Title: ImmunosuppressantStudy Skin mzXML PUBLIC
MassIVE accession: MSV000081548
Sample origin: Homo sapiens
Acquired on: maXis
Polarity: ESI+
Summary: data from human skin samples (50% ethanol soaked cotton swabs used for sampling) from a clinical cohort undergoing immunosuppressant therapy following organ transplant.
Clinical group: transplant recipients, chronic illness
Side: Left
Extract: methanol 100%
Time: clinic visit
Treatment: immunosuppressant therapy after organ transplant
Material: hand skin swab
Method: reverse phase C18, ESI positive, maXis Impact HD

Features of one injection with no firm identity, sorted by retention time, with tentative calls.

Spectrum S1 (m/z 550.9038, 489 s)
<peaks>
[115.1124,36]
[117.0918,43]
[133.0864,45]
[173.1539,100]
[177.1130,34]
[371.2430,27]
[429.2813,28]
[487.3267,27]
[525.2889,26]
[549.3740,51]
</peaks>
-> Fragments with one fitting formula: 133.0864 C6H13O3+, 117.0918 C6H13O2+, 115.1124 C7H15O+. Possible markers: 133.0864 (polyethylene glycol unit).

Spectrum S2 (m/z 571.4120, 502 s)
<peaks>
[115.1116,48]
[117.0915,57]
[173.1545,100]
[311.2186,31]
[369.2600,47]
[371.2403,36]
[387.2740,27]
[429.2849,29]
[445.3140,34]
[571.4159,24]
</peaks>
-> Fragments with one fitting formula: 173.1545 C10H21O2+, 117.0915 C6H13O2+.

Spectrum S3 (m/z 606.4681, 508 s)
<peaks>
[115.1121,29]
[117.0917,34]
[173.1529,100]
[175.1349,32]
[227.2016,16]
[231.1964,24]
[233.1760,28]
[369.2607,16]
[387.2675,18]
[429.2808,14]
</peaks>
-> Fragments with one fitting formula: 117.0917 C6H13O2+, 115.1121 C7H15O+.

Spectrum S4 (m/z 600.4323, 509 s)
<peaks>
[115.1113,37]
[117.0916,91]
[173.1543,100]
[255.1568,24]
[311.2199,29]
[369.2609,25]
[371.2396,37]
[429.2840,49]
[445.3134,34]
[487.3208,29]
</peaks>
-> Fragments with one fitting formula: 173.1543 C10H21O2+, 117.0916 C6H13O2+.

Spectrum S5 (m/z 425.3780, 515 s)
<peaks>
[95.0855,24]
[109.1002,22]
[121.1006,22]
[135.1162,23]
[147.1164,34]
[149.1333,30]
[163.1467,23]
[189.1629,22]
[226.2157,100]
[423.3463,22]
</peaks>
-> Fragments with one fitting formula: 149.1333 C11H17+, 147.1164 C11H15+, 135.1162 C10H15+, 121.1006 C9H13+, 95.0855 C7H11+.

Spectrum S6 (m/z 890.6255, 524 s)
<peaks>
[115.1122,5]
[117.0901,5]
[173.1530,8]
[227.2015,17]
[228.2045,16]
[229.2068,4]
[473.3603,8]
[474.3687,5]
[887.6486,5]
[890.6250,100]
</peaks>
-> Fragments with one fitting formula: 115.1122 C7H15O+.

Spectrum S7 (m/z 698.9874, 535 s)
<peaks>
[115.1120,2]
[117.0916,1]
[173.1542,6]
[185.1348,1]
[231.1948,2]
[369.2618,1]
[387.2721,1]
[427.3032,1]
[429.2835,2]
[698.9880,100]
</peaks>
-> Fragments with one fitting formula: 173.1542 C10H21O2+, 117.0916 C6H13O2+.

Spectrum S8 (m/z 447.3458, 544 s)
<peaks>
[149.0236,100] <C8H5O3+>
[150.0254,5]
[167.0088,4]
[167.0341,13] <C8H7O4+>
[311.2831,4]
[363.2046,3]
[389.2585,4]
[445.2368,7]
[445.3014,4]
[447.3443,15] <C28H47O4+ (precursor)>
</peaks>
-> C28H47O4+; most likely C28H46O4 as [M+H]+. No structure assigned. Likely class: Benzene and substituted derivatives.
Candidates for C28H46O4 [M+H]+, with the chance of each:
bis(2-propylheptyl) benzene-1,2-dicarboxylate, CCCCCC(CCC)COC(=O)c1ccccc1C(=O)OCC(CCC)CCCCC (8%)
Didecyl phthalate, CCCCCCCCCCOC(=O)c1ccccc1C(=O)OCCCCCCCCCC (5%)
2-O-dodecyl 1-O-octyl benzene-1,2-dicarboxylate, CCCCCCCCCCCCOC(=O)c1ccccc1C(=O)OCCCCCCCC (4%)
2-O-decan-4-yl 1-O-decyl benzene-1,2-dicarboxylate, CCCCCCCCCCOC(=O)c1ccccc1C(=O)OC(CCC)CCCCCC (4%)
not listed (79%)
